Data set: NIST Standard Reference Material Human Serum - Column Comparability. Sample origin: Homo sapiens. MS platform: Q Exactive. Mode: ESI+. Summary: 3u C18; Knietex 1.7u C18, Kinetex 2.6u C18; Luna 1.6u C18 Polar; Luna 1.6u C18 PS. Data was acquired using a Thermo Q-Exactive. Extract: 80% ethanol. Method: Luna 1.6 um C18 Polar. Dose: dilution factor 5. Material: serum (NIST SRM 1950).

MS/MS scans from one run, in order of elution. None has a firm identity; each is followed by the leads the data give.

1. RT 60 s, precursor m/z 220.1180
85.0647 | 7 (C5H9O+)
90.0549 | 100 (C3H8NO2+)
90.9767 | 35
103.0753 | 7 (C5H11O2+ (*C(O)C(C)(C)CO))
116.0340 | 8 (C4H6NO3+ (*C(=O)NCCC(=O)O))
124.0757 | 13 (C7H10NO+ loss of C2H8O4)
142.0861 | 7 (C7H12NO2+ loss of C2H6O3)
184.0973 | 26 (C9H14NO3+ loss of 2 H2O)
202.1073 | 36 (C9H16NO4+ loss of H2O)
220.1176 | 34 (C9H18NO5+ (precursor))
Best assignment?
[M+H]+ of C9H17NO5, probably pantothenic acid, CC(C)(CO)C(O)C(=O)NCCC(=O)O. Estimated probability 0.84.
Ranked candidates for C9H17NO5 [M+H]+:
  0.84 pantothenic acid, CC(C)(CO)C(O)C(=O)NCCC(=O)O
  0.16 other

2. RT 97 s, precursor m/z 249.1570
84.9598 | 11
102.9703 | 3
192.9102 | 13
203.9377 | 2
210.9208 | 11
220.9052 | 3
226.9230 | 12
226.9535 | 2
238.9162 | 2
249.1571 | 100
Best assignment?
Reads as inorganic or metal-containing ion. Estimated probability 0.80.

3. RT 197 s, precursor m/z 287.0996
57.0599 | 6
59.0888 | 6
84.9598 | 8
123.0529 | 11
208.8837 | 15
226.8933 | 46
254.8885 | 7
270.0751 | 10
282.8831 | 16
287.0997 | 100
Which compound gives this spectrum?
Composition C13H16N2NaO4+; not identified further. A better scan would help confirm this.

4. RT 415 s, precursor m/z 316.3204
57.0702 | 5 (C4H9+)
70.0652 | 2 (C4H8N+)
71.0857 | 4 (C5H11+)
84.9598 | 2
88.0758 | 10 (C4H10NO+)
106.0865 | 13 (C4H12NO2+)
214.9164 | 4
248.9007 | 2
298.3099 | 4 (C19H40NO+ loss of H2O)
316.3205 | 100 (C19H42NO2+ (precursor))
Annotation?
Tentatively 2-[2-hydroxyethyl(pentadecyl)amino]ethanol, CCCCCCCCCCCCCCCN(CCO)CCO or a related isomer (C19H41NO2, [M+H]+). Estimated probability 0.50.
Ranked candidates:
  0.50 2-[2-hydroxyethyl(pentadecyl)amino]ethanol, CCCCCCCCCCCCCCCN(CCO)CCO as [M+H]+
  0.04 FA 19:0, CCCCCCCCCCCCCCCCCCC(=O)O as [M+NH4]+
  0.46 other

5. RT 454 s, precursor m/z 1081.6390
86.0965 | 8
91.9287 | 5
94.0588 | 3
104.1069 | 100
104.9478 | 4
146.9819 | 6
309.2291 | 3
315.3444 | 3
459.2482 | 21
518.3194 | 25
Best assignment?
No confident match or formula.

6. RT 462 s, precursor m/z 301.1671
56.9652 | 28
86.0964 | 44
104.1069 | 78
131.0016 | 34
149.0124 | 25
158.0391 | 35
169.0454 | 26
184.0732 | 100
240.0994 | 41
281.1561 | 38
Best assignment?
Unknown.

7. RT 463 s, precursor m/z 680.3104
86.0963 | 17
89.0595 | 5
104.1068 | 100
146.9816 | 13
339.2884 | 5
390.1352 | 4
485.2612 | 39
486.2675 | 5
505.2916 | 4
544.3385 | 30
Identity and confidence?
Unassigned.

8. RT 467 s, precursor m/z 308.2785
57.0703 | 16 (C4H9+)
71.0858 | 29 (C5H11+)
85.1012 | 28 (C6H13+)
89.0597 | 97
90.9764 | 31
133.0856 | 31
151.0967 | 63 (C6H15O4+)
220.9057 | 100
238.9158 | 16
243.9214 | 15
Annotation?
Composition C16H38NO4+; not identified further. Estimated probability 0.90.

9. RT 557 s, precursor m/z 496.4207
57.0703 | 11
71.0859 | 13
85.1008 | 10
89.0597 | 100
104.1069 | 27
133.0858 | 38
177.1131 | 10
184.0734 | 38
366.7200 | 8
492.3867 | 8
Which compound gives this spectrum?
Unassigned.

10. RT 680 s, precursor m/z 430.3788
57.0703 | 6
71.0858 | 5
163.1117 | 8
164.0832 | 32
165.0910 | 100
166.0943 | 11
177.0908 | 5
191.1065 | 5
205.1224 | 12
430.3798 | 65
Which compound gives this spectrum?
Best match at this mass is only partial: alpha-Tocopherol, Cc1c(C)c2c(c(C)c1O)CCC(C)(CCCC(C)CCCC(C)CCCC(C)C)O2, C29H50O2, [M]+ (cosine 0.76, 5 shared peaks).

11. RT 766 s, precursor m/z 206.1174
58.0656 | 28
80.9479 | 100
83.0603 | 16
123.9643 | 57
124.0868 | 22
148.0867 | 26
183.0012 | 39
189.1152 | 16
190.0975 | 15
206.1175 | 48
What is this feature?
Composition C12H16NO2+; not identified further. A better scan would help confirm this. Some main peaks are unassigned, so the spectrum may be mixed.

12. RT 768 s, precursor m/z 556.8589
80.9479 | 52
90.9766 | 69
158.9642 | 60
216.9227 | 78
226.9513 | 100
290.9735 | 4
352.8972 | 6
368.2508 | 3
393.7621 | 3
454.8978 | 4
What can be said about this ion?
Reads as inorganic or metal-containing ion. Estimated probability 0.80.

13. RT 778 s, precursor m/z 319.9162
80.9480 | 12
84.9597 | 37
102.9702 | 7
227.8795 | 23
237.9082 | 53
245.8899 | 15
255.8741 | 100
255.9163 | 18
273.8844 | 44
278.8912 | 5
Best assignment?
Reads as inorganic or metal-containing ion. Estimated probability 0.80.

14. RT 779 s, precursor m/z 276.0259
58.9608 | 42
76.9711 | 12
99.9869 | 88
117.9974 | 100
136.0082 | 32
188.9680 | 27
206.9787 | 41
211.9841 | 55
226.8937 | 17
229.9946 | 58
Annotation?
Reads as inorganic or metal-containing ion. Estimated probability 0.80.
